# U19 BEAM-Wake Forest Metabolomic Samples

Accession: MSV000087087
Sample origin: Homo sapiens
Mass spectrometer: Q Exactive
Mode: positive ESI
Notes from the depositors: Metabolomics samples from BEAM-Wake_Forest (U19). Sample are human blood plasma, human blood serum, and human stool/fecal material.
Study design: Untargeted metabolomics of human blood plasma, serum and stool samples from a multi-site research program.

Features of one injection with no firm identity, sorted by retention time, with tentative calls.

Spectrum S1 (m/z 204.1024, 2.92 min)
[60.045,25%](C2H6NO+) [90.948,5%] [90.977,4%] [94.065,12%](C6H8N+) [102.055,5%](C4H8NO2+) [103.054,6%](C8H7+) [109.065,11%](C7H9O+) [111.044,45%](C6H7O2+) [128.951,13%] [130.050,70%] [131.050,100%](C9H7O+) [135.946,4%] [146.060,5%](C9H8NO+) [163.940,10%] [169.086,9%] [176.972,8%] [188.071,5%](C11H10NO2+) [204.102,4%](C12H14NO2+ precursor)
Best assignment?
Tentative composition C12H14NO2+. This spectrum alone may not be enough to confirm it. Confidence 0.73.

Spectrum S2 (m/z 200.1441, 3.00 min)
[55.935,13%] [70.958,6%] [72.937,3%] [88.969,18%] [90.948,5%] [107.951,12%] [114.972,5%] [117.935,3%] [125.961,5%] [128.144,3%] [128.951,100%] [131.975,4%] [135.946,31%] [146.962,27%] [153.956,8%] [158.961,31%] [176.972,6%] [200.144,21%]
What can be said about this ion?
Likely inorganic or metal-containing ion. Confidence 0.80.

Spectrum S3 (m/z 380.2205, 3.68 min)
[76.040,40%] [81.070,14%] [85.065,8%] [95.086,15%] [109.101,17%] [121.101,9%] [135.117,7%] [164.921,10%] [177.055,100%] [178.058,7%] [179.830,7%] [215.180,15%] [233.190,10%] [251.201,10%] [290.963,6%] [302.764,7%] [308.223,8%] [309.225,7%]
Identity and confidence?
Low-mass fragments fit 135.117 C10H15+, 121.101 C9H13+, 109.101 C8H13+, 95.086 C7H11+, 85.065 C5H9O+, 81.070 C6H9+, 76.040 C2H6NO2+.

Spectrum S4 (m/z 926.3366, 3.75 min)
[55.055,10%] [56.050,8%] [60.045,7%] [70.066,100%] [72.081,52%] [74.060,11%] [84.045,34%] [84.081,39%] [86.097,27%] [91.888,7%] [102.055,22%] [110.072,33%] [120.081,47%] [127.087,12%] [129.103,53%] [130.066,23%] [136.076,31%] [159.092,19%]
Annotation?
Low-mass fragments fit 159.092 C10H11N2+, 136.076 C8H10NO+, 130.066 C9H8N+, 129.103 C6H13N2O+, 127.087 C6H11N2O+, 120.081 C8H10N+, 110.072 C5H8N3+, 102.055 C4H8NO2+, 86.097 C5H12N+, 84.081 C5H10N+, 84.045 C4H6NO+, 74.060 C3H8NO+, 72.081 C4H10N+, 70.066 C4H8N+, 60.045 C2H6NO+, 56.050 C3H6N+, 55.055 C4H7+. Possible markers: 159.092 (tryptophan immonium), 136.076 (tyrosine immonium), 130.066 (indole methylene).

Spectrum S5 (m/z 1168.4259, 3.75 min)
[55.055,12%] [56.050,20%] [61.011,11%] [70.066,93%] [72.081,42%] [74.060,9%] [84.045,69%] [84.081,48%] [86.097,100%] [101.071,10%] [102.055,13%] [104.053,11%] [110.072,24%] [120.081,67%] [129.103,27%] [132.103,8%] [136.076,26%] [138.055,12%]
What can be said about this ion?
Low-mass fragments fit 138.055 C7H8NO2+, 136.076 C8H10NO+, 132.103 C6H14NO2+, 129.103 C6H13N2O+, 120.081 C8H10N+, 110.072 C5H8N3+, 102.055 C4H8NO2+, 101.071 C4H9N2O+, 86.097 C5H12N+, 84.081 C5H10N+, 84.045 C4H6NO+, 74.060 C3H8NO+, 72.081 C4H10N+, 70.066 C4H8N+, 56.050 C3H6N+, 55.055 C4H7+. Possible markers: 136.076 (tyrosine immonium), 120.081 (phenylalanine immonium), 110.072 (histidine immonium).

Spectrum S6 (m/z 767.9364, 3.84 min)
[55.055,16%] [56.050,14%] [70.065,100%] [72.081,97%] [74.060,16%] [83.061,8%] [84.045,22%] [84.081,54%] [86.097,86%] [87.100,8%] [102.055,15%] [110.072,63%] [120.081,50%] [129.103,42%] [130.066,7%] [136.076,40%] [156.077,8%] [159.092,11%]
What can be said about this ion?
Low-mass fragments fit 159.092 C10H11N2+, 156.077 C6H10N3O2+, 136.076 C8H10NO+, 130.066 C9H8N+, 129.103 C6H13N2O+, 120.081 C8H10N+, 110.072 C5H8N3+, 102.055 C4H8NO2+, 86.097 C5H12N+, 84.081 C5H10N+, 84.045 C4H6NO+, 83.061 C4H7N2+, 74.060 C3H8NO+, 72.081 C4H10N+, 70.065 C4H8N+, 56.050 C3H6N+, 55.055 C4H7+. Possible markers: 136.076 (tyrosine immonium), 120.081 (phenylalanine immonium), 110.072 (histidine immonium).

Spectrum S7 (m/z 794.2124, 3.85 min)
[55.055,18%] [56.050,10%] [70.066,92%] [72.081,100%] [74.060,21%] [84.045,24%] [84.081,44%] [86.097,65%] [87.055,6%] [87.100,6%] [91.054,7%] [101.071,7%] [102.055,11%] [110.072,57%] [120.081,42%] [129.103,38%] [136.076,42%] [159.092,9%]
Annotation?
Low-mass fragments fit 159.092 C10H11N2+, 136.076 C8H10NO+, 129.103 C6H13N2O+, 120.081 C8H10N+, 110.072 C5H8N3+, 102.055 C4H8NO2+, 101.071 C4H9N2O+, 91.054 C7H7+, 87.055 C3H7N2O+, 86.097 C5H12N+, 84.081 C5H10N+, 84.045 C4H6NO+, 74.060 C3H8NO+, 72.081 C4H10N+, 70.066 C4H8N+, 56.050 C3H6N+, 55.055 C4H7+. Possible markers: 136.076 (tyrosine immonium), 120.081 (phenylalanine immonium), 110.072 (histidine immonium).

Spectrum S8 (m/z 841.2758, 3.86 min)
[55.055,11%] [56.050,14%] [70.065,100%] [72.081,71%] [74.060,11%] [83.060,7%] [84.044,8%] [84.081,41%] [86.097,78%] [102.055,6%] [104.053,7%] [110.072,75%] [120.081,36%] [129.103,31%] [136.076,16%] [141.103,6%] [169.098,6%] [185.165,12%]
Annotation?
Low-mass fragments fit 169.098 C8H13N2O2+, 141.103 C7H13N2O+, 136.076 C8H10NO+, 129.103 C6H13N2O+, 120.081 C8H10N+, 110.072 C5H8N3+, 102.055 C4H8NO2+, 86.097 C5H12N+, 84.081 C5H10N+, 84.044 C4H6NO+, 83.060 C4H7N2+, 74.060 C3H8NO+, 72.081 C4H10N+, 70.065 C4H8N+, 56.050 C3H6N+, 55.055 C4H7+. Possible markers: 136.076 (tyrosine immonium), 120.081 (phenylalanine immonium), 110.072 (histidine immonium).

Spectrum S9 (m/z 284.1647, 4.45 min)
[81.070,13%](C6H9+) [90.977,6%] [91.888,17%] [95.086,16%](C7H11+) [107.086,9%](C8H11+) [109.101,7%](C8H13+) [121.101,10%](C9H13+) [123.117,6%](C9H15+) [133.101,8%](C10H13+) [167.086,100%](C13H11+) [168.089,11%] [189.164,6%] [203.180,7%] [243.113,14%] [243.885,8%] [249.185,25%] [261.896,8%] [267.196,20%]
What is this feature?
Tentative composition C18H22NO2+. Confidence 0.85.

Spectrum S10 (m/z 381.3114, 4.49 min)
[81.070,44%](C6H9+) [95.086,35%](C7H11+) [107.086,23%](C8H11+) [119.086,21%](C9H11+) [121.101,22%](C9H13+) [131.086,26%](C10H11+) [133.102,19%](C10H13+) [135.117,22%](C10H15+) [145.101,30%](C11H13+) [311.237,32%] [328.264,65%](C22H34NO+) [329.248,100%] [330.251,20%] [346.274,54%](C22H36NO2+) [347.258,23%] [347.278,20%] [364.285,22%](C22H38NO3+) [381.311,48%](C22H41N2O3+ precursor)
What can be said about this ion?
Tentative composition C22H41N2O3+. This spectrum alone may not be enough to confirm it. Confidence 0.68.

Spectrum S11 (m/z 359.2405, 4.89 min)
[81.070,15%](C6H9+) [82.073,8%] [83.086,10%](C6H11+) [93.070,12%](C7H9+) [95.086,26%](C7H11+) [96.089,9%] [105.070,8%](C8H9+) [107.086,20%](C8H11+) [109.101,16%](C8H13+) [121.101,10%](C9H13+) [133.102,15%](C10H13+) [135.117,16%](C10H15+) [148.121,11%] [150.136,10%] [161.133,9%](C12H17+) [162.136,9%] [216.183,11%] [359.241,100%](C17H36NaO6+ precursor)
Annotation?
Likely formula C17H36O6 ([M+Na]+, ion C17H36NaO6+). This ion alone may not settle the call. Confidence 0.79.

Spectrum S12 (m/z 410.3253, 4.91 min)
[81.070,18%](C6H9+) [93.070,8%](C7H9+) [95.086,20%](C7H11+) [107.086,11%](C8H11+) [109.101,10%](C8H13+) [119.086,9%](C9H11+) [121.101,15%](C9H13+) [135.117,11%](C10H15+) [145.101,7%](C11H13+) [147.117,7%](C11H15+) [149.133,8%](C11H17+) [161.133,11%](C12H17+) [175.148,8%](C13H19+) [215.180,13%](C16H23+) [339.268,21%](C24H35O+) [357.279,100%](C24H37O2+) [358.283,34%] [374.306,10%](C24H40NO2+)
Which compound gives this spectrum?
[M+NH4]+ of C24H40O4; probably Deoxycholic acid, CC(CCC(=O)O)C1CCC2C3CCC4CC(O)CCC4(C)C3CC(O)C12C or a near isomer. Confidence 0.84.
Structure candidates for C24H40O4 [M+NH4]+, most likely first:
Deoxycholic acid, CC(CCC(=O)O)C1CCC2C3CCC4CC(O)CCC4(C)C3CC(O)C12C: 41%
Hyodeoxycholic acid, CC(CCC(=O)O)C1CCC2C3CC(O)C4CC(O)CCC4(C)C3CCC12C: 8%
ChenoDeoxyCholic acid, CC(CCC(=O)O)C1CCC2C3C(O)CC4CC(O)CCC4(C)C3CCC12C: 8%
CC(CCC(=O)O)C1CCC2C3CCC4CC(O)CCC4(C)C3C(O)CC12C: 4%
11beta,12beta-Dihydroxy-5beta-cholan-24-oic Acid, CC(CCC(=O)O)C1CCC2C3CCC4CCCCC4(C)C3C(O)C(O)C12C: 4%
something else: 35%

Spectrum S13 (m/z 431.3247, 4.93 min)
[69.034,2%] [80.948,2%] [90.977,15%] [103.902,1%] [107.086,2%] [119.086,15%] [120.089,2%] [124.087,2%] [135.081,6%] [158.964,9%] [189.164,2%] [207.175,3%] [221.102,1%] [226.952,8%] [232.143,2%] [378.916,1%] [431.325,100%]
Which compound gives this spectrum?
Tentative composition C24H44N2NaO3+. This ion alone may not settle the call.

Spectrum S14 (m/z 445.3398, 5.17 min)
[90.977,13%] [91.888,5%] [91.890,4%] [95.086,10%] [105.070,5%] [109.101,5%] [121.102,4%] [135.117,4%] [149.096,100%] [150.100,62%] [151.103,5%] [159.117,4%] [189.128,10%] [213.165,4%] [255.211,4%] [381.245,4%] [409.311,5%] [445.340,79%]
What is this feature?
Low-mass fragments fit 149.096 C10H13O+, 109.101 C8H13+, 95.086 C7H11+.

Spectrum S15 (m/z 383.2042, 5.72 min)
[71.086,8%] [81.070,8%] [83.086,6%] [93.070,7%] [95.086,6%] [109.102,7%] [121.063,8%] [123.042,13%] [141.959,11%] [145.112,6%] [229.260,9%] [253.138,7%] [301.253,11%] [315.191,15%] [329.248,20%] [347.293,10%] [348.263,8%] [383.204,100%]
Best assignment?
Tentative composition C18H32NaO7+. This spectrum alone may not be enough to confirm it.

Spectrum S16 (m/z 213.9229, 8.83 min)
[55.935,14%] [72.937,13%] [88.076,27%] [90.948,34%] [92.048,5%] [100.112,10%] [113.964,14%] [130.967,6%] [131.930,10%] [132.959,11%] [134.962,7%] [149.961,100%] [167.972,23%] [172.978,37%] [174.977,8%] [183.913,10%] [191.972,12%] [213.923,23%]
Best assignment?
Likely inorganic or metal-containing ion. Confidence 0.80.
